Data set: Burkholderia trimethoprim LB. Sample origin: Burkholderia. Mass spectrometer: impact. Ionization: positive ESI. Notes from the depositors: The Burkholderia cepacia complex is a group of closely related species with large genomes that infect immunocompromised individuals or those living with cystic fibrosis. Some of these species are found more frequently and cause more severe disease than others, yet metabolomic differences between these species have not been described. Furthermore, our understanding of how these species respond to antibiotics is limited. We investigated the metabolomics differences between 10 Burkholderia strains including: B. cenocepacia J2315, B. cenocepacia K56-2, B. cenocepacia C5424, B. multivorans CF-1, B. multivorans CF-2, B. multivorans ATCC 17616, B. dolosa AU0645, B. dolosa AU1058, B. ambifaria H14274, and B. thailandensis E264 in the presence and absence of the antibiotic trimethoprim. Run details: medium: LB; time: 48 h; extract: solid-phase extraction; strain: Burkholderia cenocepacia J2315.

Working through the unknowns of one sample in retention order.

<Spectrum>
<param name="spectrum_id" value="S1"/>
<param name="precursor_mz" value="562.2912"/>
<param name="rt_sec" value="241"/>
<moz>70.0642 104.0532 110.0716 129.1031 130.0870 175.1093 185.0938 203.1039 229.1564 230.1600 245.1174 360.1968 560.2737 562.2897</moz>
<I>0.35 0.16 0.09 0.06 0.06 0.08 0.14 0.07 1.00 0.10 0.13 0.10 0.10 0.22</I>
<assignment>"" "C4H10NS+" "C5H8N3+" "C6H13N2O+" "C6H12NO2+" "C7H15N2O3+" "C8H13N2O3+" "C8H15N2O4+" "" "" "" "C16H30N3O4S+" "" "C24H44N5O8S+ precursor"</assignment>
</Spectrum>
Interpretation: Likely formula C24H43N5O8S ([M+H]+, ion C24H44N5O8S+).

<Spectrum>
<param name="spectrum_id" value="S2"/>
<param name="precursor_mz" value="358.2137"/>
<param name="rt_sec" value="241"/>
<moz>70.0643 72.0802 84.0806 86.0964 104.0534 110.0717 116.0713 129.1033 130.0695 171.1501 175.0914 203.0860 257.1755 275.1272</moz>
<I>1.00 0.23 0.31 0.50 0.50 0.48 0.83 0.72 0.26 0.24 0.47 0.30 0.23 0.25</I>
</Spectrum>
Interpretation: Fragments with one fitting formula: 116.0713 C5H10NO2+, 86.0964 C5H12N+, 84.0806 C5H10N+, 72.0802 C4H10N+.

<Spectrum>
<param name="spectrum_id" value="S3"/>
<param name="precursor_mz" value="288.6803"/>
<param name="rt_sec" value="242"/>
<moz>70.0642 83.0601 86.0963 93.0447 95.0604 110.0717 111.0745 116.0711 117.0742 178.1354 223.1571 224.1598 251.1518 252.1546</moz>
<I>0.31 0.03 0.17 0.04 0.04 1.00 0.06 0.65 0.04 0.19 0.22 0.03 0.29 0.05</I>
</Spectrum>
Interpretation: Fragments with one fitting formula: 86.0963 C5H12N+.
